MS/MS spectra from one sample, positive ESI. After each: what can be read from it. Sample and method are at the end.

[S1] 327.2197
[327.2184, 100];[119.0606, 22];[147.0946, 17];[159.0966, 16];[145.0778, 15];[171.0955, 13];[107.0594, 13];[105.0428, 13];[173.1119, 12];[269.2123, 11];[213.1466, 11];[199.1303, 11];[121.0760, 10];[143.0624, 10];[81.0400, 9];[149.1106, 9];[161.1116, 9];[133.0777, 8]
By mass alone: 121.0760 C7H9N2+, 119.0606 C7H7N2+. RT = 303 s

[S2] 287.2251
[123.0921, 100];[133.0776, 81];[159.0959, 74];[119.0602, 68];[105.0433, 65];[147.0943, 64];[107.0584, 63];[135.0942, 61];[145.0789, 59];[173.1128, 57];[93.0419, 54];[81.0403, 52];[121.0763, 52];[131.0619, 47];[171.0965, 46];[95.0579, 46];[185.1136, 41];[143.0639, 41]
By mass alone: 123.0921 C7H11N2+, 121.0763 C7H9N2+. RT = 305 s

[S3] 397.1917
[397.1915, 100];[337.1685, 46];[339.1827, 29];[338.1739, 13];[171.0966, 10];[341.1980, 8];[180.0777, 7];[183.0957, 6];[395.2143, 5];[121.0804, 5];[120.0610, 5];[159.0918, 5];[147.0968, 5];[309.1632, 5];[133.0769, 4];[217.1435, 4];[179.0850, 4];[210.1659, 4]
Ion formula probably C26H25N2O2+. RT = 305 s

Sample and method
Species: Sarcophyton glaucum
MS platform: maXis
Sample metadata: setting: marine, 5-30 m depth; extract: dichloromethane-methanol (1:1); material: soft coral, dried; method: C18 reverse phase, ESI positive, maXis
Study: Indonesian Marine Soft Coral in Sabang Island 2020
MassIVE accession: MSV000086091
